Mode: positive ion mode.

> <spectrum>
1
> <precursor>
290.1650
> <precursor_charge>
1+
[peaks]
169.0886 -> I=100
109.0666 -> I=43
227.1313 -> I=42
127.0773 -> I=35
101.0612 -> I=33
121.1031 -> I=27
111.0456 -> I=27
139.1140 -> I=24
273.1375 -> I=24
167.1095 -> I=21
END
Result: Precursor loses NH3 to 273.1375. No formula scored well. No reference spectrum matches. Retention time: 243 s.

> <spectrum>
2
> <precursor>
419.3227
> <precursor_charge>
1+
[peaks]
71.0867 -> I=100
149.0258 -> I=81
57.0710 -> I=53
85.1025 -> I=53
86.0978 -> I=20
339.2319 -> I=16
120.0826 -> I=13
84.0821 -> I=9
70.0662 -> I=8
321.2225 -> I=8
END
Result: Low-mass fragments fit 71.0867 C5H11+, 70.0662 C4H8N+, 57.0710 C4H9+. No formula scored well. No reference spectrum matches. Retention time: 243 s.

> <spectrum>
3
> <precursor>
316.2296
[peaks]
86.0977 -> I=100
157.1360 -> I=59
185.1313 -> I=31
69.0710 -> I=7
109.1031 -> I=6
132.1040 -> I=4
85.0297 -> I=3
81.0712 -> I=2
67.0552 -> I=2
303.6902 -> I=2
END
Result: Low-mass fragments fit 86.0977 C5H12N+, 69.0710 C5H9+. Often a marker: 86.0977 (leucine or isoleucine immonium); isomers are possible. No formula scored well. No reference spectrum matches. Retention time: 244 s.

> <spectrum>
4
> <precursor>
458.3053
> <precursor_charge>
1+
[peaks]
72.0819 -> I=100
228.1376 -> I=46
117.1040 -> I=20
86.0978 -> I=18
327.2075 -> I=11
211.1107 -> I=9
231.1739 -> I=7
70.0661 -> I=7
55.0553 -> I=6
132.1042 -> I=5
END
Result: Low-mass fragments fit 72.0819 C4H10N+, 70.0661 C4H8N+, 55.0553 C4H7+. No formula scored well. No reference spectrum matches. Retention time: 245 s.

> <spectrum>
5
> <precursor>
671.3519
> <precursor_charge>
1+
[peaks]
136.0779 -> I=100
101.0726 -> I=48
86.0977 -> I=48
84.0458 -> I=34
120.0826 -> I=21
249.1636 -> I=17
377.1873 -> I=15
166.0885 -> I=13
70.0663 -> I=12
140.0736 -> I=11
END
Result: Low-mass fragments fit 86.0977 C5H12N+, 70.0663 C4H8N+. Often a marker: 86.0977 (leucine or isoleucine immonium); isomers are possible. No formula scored well. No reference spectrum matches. Retention time: 246 s.

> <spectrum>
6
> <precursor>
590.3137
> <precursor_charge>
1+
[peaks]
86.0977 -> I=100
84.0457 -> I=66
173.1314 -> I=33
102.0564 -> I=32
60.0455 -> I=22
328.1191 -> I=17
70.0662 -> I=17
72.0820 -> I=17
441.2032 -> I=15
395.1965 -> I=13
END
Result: Low-mass fragments fit 86.0977 C5H12N+, 84.0457 C4H6NO+, 72.0820 C4H10N+, 70.0662 C4H8N+, 60.0455 C2H6NO+. Often a marker: 86.0977 (leucine or isoleucine immonium), 84.0457 (glutamate or glutamine fragment), 70.0662 (proline immonium); isomers are possible. Ranked ion formulas (unconfirmed): C35H44NO7+ 0.18. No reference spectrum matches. Retention time: 246 s.

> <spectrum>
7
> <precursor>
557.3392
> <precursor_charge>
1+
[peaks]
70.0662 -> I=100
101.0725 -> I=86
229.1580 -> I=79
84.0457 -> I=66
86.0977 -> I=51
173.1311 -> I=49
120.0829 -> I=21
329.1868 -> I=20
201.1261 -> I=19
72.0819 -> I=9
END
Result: Low-mass fragments fit 86.0977 C5H12N+, 84.0457 C4H6NO+, 72.0819 C4H10N+, 70.0662 C4H8N+. Often a marker: 86.0977 (leucine or isoleucine immonium), 84.0457 (glutamate or glutamine fragment), 70.0662 (proline immonium); isomers are possible. No formula scored well. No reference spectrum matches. Retention time: 246 s.

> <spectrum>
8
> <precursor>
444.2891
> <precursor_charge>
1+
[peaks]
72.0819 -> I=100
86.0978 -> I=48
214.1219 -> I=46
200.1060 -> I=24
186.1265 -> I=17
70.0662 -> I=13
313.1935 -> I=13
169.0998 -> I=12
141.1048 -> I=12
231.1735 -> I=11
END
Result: Low-mass fragments fit 86.0978 C5H12N+, 72.0819 C4H10N+, 70.0662 C4H8N+. Often a marker: 86.0978 (leucine or isoleucine immonium); isomers are possible. Ranked ion formulas (unconfirmed): C22H42N3O4S+ 0.10. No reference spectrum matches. Retention time: 247 s.

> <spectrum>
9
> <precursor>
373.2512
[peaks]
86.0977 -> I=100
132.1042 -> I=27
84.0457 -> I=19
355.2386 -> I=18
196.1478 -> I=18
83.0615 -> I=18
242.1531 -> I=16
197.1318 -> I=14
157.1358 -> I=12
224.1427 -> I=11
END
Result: Tentative composition C22H33N2O3+. Estimated probability 0.63. Retention time: 247 s.
Peaks:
- 83.0615 C4H7N2+
- 86.0977 C5H12N+
- 197.1318 C15H17+
- 224.1427 C16H18N+
- 242.1531 C16H20NO+
- 355.2386 C22H31N2O2+ (loss of H2O)

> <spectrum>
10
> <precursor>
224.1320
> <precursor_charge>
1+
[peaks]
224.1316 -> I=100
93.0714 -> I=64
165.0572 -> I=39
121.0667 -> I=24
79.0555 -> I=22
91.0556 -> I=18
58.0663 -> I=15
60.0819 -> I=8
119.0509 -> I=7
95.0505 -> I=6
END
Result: Precursor loses C3H9N to 165.0572. Low-mass fragments fit 60.0819 C3H10N+, 58.0663 C3H8N+. No formula scored well. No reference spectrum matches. Retention time: 248 s.

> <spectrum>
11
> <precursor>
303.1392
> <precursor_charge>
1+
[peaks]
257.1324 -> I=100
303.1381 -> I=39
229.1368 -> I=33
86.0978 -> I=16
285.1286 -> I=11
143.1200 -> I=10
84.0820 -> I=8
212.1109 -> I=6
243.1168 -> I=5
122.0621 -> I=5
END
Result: Precursor loses H2O to 285.1286, CH2O2 to 257.1324, C2H2O3 to 229.1368. Low-mass fragments fit 84.0820 C5H10N+. Ranked ion formulas (unconfirmed): C13H23N2O4S+ 0.16. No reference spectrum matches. Retention time: 248 s.

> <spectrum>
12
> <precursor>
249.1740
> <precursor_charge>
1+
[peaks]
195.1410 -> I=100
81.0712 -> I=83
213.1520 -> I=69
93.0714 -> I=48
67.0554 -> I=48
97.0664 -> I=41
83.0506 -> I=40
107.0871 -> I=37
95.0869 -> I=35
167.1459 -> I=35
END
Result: Precursor loses 2 H2O to 213.1520, 3 H2O to 195.1410. No formula scored well. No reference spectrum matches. Retention time: 249 s.

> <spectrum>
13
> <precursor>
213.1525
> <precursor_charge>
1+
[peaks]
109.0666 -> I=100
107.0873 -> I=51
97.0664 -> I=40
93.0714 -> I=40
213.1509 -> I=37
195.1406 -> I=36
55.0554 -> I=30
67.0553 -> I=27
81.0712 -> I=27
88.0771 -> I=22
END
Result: Precursor loses H2O to 195.1406. No formula scored well. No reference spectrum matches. Retention time: 249 s.

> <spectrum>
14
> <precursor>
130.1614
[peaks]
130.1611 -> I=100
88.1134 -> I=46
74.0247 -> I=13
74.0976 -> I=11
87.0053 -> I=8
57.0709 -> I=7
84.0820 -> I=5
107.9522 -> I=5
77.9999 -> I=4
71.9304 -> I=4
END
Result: Precursor loses C3H6 to 88.1134, C4H8 to 74.0976. Low-mass fragments fit 74.0976 C4H12N+, 57.0709 C4H9+. No formula scored well. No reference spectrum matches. Retention time: 250 s.

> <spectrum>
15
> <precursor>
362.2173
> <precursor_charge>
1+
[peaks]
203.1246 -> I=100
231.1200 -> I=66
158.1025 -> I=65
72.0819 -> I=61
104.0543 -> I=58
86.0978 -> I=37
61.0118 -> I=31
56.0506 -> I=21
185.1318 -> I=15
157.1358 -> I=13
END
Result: Low-mass fragments fit 86.0978 C5H12N+, 72.0819 C4H10N+, 56.0506 C3H6N+. Often a marker: 86.0978 (leucine or isoleucine immonium); isomers are possible. No formula scored well. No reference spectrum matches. Retention time: 251 s.

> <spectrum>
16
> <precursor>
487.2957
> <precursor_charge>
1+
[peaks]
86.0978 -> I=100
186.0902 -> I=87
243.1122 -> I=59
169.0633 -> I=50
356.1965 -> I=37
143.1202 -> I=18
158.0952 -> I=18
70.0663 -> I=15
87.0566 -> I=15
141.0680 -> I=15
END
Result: Low-mass fragments fit 87.0566 C3H7N2O+, 70.0663 C4H8N+. Often a marker: 70.0663 (proline immonium); isomers are possible. No formula scored well. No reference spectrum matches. Retention time: 251 s.

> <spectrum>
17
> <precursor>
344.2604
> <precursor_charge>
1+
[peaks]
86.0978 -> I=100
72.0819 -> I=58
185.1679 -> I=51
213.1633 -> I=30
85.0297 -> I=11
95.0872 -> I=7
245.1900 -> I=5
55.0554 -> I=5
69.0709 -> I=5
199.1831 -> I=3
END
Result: Low-mass fragments fit 86.0978 C5H12N+, 85.0297 C4H5O2+, 72.0819 C4H10N+. Often a marker: 86.0978 (leucine or isoleucine immonium); isomers are possible. No formula scored well. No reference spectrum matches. Retention time: 252 s.

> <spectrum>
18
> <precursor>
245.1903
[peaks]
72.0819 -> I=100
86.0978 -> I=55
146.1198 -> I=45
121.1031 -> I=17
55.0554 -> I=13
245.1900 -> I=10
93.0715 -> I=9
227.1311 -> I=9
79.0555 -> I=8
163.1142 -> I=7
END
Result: Low-mass fragments fit 79.0555 C6H7+, 55.0554 C4H7+. No formula scored well. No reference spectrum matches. Retention time: 253 s.

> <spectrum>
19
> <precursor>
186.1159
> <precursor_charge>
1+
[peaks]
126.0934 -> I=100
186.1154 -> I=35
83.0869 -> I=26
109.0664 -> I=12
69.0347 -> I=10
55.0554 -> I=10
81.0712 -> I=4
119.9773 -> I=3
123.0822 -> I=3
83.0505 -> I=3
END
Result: Precursor loses C2H4O2 to 126.0934. No formula scored well. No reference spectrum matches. Retention time: 253 s.

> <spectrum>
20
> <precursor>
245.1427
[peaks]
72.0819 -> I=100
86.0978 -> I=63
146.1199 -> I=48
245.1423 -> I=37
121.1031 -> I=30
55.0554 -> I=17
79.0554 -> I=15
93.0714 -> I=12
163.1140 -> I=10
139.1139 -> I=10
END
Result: Low-mass fragments fit 79.0554 C6H7+, 72.0819 C4H10N+, 55.0554 C4H7+. No formula scored well. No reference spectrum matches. Retention time: 254 s.

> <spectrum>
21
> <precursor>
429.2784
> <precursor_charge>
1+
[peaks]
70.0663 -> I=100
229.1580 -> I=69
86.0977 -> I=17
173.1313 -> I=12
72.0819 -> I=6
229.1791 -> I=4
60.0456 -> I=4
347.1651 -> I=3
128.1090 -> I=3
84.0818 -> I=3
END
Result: Low-mass fragments fit 86.0977 C5H12N+, 72.0819 C4H10N+, 70.0663 C4H8N+. Often a marker: 86.0977 (leucine or isoleucine immonium), 70.0663 (proline immonium); isomers are possible. Ranked ion formulas (unconfirmed): C22H41N2O4S+ 0.20. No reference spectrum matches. Retention time: 255 s.

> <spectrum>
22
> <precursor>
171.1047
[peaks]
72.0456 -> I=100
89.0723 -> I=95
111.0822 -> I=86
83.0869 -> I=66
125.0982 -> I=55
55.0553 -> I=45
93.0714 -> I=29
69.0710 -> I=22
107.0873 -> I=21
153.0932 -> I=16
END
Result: Precursor loses H2O to 153.0932, CH2O2 to 125.0982, C2H4O2 to 111.0822, CH2O2 + H2O to 107.0873. Low-mass fragments fit 83.0869 C6H11+, 69.0710 C5H9+, 55.0553 C4H7+. No formula scored well. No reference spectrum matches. Retention time: 255 s.

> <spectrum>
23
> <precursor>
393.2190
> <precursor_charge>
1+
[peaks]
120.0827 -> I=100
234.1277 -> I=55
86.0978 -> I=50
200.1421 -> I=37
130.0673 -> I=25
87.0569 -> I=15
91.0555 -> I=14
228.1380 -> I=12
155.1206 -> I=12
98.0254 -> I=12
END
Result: Tentative composition C24H29N2O3+. This ion alone may not settle the call. Retention time: 255 s.

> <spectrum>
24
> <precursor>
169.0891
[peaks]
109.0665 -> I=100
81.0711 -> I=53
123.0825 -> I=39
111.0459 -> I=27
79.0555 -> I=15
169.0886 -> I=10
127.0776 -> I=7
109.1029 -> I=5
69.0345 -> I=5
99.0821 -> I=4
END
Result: Precursor loses CH2O2 to 123.0825. Low-mass fragments fit 81.0711 C6H9+, 79.0555 C6H7+. No formula scored well. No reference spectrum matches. Retention time: 256 s.

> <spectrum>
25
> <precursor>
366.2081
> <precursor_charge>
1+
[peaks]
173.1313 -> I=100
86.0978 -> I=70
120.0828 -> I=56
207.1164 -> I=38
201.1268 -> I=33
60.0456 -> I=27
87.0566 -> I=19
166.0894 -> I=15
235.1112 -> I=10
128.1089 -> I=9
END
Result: Low-mass fragments fit 87.0566 C3H7N2O+, 60.0456 C2H6NO+. No formula scored well. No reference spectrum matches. Retention time: 257 s.

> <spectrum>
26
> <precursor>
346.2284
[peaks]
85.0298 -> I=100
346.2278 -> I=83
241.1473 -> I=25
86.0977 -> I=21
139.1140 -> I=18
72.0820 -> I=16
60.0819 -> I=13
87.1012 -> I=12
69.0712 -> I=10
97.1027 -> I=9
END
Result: Low-mass fragments fit 86.0977 C5H12N+, 72.0820 C4H10N+, 69.0712 C5H9+, 60.0819 C3H10N+. Often a marker: 86.0977 (leucine or isoleucine immonium); isomers are possible. No formula scored well. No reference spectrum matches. Retention time: 258 s.

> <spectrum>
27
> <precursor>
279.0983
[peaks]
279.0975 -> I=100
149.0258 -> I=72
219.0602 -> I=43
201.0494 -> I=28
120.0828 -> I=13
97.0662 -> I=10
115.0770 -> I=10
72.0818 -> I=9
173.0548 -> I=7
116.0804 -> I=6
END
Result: Precursor loses C6H6 to 201.0494. Low-mass fragments fit 173.0548 C6H9N2O4+, 72.0818 C4H10N+. No formula scored well. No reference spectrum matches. Retention time: 259 s.

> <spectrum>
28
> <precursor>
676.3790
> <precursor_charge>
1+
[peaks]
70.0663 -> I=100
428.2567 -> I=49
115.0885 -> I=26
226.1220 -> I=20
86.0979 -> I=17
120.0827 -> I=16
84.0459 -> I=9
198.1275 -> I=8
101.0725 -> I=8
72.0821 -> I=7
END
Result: Low-mass fragments fit 72.0821 C4H10N+, 70.0663 C4H8N+. Often a marker: 70.0663 (proline immonium); isomers are possible. No formula scored well. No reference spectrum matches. Retention time: 259 s.

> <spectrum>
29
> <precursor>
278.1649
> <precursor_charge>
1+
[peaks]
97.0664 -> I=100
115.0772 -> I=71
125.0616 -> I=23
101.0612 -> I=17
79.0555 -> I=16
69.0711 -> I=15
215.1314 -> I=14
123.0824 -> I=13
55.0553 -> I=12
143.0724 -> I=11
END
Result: Low-mass fragments fit 79.0555 C6H7+, 69.0711 C5H9+, 55.0553 C4H7+. No formula scored well. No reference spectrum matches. Retention time: 260 s.

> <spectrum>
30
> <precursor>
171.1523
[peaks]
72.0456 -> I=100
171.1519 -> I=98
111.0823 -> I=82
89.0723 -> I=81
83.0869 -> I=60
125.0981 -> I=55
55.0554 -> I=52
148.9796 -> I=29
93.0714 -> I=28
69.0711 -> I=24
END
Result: Low-mass fragments fit 72.0456 C3H6NO+, 69.0711 C5H9+, 55.0554 C4H7+. No formula scored well. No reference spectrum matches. Retention time: 260 s.

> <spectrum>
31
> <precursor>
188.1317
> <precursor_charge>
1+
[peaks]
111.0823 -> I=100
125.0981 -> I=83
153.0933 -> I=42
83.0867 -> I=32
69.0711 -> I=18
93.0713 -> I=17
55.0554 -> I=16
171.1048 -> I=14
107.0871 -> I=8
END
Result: Precursor loses NH3 to 171.1048, H2O + NH3 to 153.0933. No formula scored well. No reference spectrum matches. Retention time: 260 s.

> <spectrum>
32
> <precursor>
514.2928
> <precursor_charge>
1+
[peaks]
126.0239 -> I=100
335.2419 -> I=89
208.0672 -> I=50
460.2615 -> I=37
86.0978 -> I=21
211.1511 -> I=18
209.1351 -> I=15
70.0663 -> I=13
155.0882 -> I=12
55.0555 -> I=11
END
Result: Precursor loses 3 H2O to 460.2615. Low-mass fragments fit 70.0663 C4H8N+, 55.0555 C4H7+. No formula scored well. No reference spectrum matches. Retention time: 261 s.

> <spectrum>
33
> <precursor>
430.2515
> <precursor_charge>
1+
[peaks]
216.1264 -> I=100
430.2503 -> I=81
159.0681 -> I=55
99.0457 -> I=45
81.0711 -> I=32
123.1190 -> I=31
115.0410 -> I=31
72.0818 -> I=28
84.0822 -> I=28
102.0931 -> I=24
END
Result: Low-mass fragments fit 81.0711 C6H9+, 72.0818 C4H10N+. No formula scored well. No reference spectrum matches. Retention time: 263 s.

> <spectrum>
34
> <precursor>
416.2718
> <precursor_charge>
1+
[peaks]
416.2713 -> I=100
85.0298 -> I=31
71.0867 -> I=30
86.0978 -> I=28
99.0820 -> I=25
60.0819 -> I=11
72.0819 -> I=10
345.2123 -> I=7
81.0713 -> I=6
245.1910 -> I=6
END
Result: Low-mass fragments fit 72.0819 C4H10N+, 71.0867 C5H11+, 60.0819 C3H10N+. No formula scored well. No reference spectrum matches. Retention time: 265 s.

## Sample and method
Sample origin: Mus musculus
Acquired on: Q Exactive
Study: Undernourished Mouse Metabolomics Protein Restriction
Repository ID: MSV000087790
